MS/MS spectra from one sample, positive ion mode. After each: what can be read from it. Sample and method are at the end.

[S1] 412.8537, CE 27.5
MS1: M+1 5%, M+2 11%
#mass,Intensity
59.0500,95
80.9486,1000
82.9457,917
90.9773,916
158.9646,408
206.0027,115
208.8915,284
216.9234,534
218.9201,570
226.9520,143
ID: Likely inorganic or metal-containing ion. Elutes at 51 s.

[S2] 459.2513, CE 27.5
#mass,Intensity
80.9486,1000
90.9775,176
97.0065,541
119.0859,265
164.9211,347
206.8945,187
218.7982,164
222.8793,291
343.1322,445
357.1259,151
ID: Small ions: 119.0859 C9H11+. Elutes at 77 s.

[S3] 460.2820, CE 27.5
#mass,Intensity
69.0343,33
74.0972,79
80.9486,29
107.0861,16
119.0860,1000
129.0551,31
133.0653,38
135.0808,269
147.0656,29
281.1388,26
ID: Small ions: 135.0808 C9H11O+, 119.0860 C9H11+. Ranked ion formulas (unconfirmed): C25H38N3O5+, score 0.20; C24H43ClNO5+, score 0.13. The spectrum may be mixed. Elutes at 79 s.

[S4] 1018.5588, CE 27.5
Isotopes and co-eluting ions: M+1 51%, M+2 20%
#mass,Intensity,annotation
111.0445,159,C6H7O2+
129.0550,398,C6H9O3+
147.0654,258,C6H11O4+
171.1024,101,C9H15O3+
183.1020,368,C10H15O3+
201.1125,1000,C10H17O4+
255.1595,174,C14H23O4+
329.1603,127,C16H25O7+
383.2072,79,C20H31O7+
401.2182,199,C20H33O8+
ID: Ion C50H84NO20+, likely [M+NH4]+ of C50H80O20; structure open. Elutes at 84 s.
Structure candidates for C50H80O20 [M+NH4]+, most likely first: O=C1CCCCC(=O)OCCCCOC(=O)CCCCC(=O)OCCCCOC(=O)CCCCC(=O)OCCCCOC(=O)CCCCC(=O)OCCCCOC(=O)CCCCC(=O)OCCCCO1 (0.25) | none of these (0.75)

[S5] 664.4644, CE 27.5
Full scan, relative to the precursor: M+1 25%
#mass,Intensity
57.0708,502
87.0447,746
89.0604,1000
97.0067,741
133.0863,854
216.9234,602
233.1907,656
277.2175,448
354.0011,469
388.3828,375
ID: Best ion formula, uncertain: C34H66NO11+. Elutes at 106 s.

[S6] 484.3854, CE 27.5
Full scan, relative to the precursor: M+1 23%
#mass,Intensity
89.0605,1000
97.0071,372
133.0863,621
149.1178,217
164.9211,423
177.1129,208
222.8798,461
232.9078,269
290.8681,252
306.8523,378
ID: Best ion formula, uncertain: C24H54NO8+. Much of the strong signal is not assigned to this ion. Elutes at 119 s.

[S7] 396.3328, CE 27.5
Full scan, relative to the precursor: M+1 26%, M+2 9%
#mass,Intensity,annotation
66.0704,573,
66.0723,426,
71.0863,221,C5H11+
85.1019,208,C6H13+
89.0604,911,C4H9O2+
97.0084,223,
133.0863,1000,C6H13O3+
164.9210,214,
177.1128,149,C8H17O4+
239.1493,459,C10H23O6+ (C10H23N lost)
ID: Best ion formula, uncertain: C20H46NO6+. Elutes at 121 s.
Structure candidates for C20H42O6 [M+NH4]+, most likely first: 2-[2-[2-[2-(2-decoxyethoxy)ethoxy]ethoxy]ethoxy]ethanol, CCCCCCCCCCOCCOCCOCCOCCOCCO (0.43) | none of these (0.57)

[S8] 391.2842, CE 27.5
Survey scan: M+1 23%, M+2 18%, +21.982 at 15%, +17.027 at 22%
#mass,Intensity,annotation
57.0707,182,C4H9+
71.0863,197,C5H11+
80.9486,176,
89.0604,158,
97.0084,188,
149.0237,1000,C8H5O3+
191.0706,189,C11H11O3+
223.0646,145,
306.8531,178,
345.2879,298,
ID: Best ion formula, uncertain: C24H39O4+. Elutes at 133 s.

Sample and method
Species: Homo sapiens
Acquired on: Thermo Q Exactive Orbitrap
Study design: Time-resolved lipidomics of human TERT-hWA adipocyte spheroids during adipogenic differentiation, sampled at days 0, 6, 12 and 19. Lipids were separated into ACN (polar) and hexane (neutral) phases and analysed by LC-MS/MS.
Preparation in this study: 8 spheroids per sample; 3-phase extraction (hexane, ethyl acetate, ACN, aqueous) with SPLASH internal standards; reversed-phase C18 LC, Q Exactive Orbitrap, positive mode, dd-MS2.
Time: day 19
Treatment: adipogenic differentiation cocktail
Material: Adipocyte spheroids
Extract: ACN phase
Strain: TERT-hWA
Method: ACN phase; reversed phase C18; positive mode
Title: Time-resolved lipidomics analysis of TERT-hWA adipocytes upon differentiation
